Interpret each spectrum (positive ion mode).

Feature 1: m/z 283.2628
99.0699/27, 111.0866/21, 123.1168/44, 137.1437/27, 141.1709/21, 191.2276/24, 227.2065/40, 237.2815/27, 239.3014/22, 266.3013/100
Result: Composition C18H35O2+; not identified further. A better scan would help confirm this. Much of the strong signal is not assigned to this ion. RT = 1074 s

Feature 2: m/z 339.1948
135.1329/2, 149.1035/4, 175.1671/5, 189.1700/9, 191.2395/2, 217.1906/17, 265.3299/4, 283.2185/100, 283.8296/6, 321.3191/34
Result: Composition C22H27O3+; not identified further. A better scan would help confirm this. Much of the strong signal is not assigned to this ion. RT = 1076 s

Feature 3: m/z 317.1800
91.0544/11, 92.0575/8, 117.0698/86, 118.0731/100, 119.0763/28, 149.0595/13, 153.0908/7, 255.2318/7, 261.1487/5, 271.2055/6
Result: Small ions: 117.0698 C9H9+, 91.0544 C7H7+. No confident formula. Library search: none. RT = 1081 s

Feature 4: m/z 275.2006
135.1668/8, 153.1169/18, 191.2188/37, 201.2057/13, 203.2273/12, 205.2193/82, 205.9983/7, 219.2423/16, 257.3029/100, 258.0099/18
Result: Composition C18H27O2+; not identified further. A better scan would help confirm this. Much of the strong signal is not assigned to this ion. RT = 1083 s

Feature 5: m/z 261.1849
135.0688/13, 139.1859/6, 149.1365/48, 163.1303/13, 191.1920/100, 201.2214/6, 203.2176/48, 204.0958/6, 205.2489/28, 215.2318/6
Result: Composition C17H25O2+; not identified further. A better scan would help confirm this. Much of the strong signal is not assigned to this ion. RT = 1083 s

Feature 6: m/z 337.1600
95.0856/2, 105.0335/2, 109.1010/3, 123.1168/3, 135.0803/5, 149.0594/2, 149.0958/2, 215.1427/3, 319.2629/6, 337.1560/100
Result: Small ions: 123.1168 C9H15+, 109.1010 C8H13+, 95.0856 C7H11+. No confident formula. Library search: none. RT = 1084 s

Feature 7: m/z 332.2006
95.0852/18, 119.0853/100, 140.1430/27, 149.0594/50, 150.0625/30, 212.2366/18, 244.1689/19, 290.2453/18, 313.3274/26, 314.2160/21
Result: Small ions: 140.1430 C9H18N+, 119.0853 C9H11+, 95.0852 C7H11+. No confident formula. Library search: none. RT = 1085 s

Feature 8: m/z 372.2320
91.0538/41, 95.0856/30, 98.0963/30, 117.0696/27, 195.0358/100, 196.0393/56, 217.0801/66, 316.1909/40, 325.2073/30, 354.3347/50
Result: Small ions: 117.0696 C9H9+, 98.0963 C6H12N+, 95.0856 C7H11+, 91.0538 C7H7+. Often a marker: 91.0538 (benzyl or tropylium); isomers are possible. No confident formula. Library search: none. RT = 1087 s

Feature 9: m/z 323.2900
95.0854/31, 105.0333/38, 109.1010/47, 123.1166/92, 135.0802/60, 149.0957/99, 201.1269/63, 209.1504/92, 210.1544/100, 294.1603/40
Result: Small ions: 123.1166 C9H15+, 109.1010 C8H13+, 95.0854 C7H11+. No confident formula. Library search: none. RT = 1088 s

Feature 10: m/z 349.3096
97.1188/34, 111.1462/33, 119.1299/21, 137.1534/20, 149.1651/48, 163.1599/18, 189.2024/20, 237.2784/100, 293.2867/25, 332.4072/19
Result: Composition C23H41O2+; not identified further. A better scan would help confirm this. Much of the strong signal is not assigned to this ion. RT = 1093 s

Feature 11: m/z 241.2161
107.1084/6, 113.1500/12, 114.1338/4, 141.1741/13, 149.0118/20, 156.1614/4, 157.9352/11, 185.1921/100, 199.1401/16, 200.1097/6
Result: Composition C15H29O2+; not identified further. A better scan would help confirm this. Much of the strong signal is not assigned to this ion. RT = 1094 s

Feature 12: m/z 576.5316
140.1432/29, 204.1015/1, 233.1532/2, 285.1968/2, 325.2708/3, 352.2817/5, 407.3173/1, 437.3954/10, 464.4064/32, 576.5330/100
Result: Ranked ion formulas (unconfirmed): C37H70NO3+, score 0.68. If right, neutral C37H69NO3, [M+H]+. Assuming C37H70NO3+: main product ions: 464.4064 C29H54NO3+, 437.3954 C28H53O3+, 233.1532 C15H21O2+, 140.1432 C9H18N+. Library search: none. RT = 1094 s

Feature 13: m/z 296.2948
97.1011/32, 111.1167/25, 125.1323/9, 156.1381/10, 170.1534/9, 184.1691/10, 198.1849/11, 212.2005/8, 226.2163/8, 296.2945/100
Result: Ion C19H38NO+, likely [M+H]+ of C19H37NO; structure open. RT = 1097 s.
Peaks:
  m/z 97.1011 C7H13+
  m/z 111.1167 C8H15+
  m/z 125.1323 C9H17+
  m/z 156.1381 C9H18NO+
  m/z 170.1534 C10H20NO+
  m/z 184.1691 C11H22NO+
  m/z 198.1849 C12H24NO+ (C7H14 lost)
  m/z 212.2005 C13H26NO+ (C6H12 lost)
  m/z 226.2163 C14H28NO+ (C5H10 lost)
  m/z 296.2945 precursor

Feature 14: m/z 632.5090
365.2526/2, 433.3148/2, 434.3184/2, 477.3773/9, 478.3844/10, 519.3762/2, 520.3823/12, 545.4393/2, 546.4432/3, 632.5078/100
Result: Ranked ion formulas (unconfirmed): C35H70NO8+, score 0.40. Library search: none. RT = 1098 s

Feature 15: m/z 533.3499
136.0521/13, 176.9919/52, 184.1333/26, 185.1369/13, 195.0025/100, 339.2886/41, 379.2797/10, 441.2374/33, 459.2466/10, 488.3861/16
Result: No confident formula. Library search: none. RT = 1102 s

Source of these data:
Organism: Homo sapiens
Mass spectrometer: LTQ Orbitrap Velos
Run details: treatment: icMERS-CoV infection; time: 48 h; material: primary human airway epithelial cells; method: lipidomics LC-MS/MS positive mode, HSS T3 column, LTQ Orbitrap Velos
Study: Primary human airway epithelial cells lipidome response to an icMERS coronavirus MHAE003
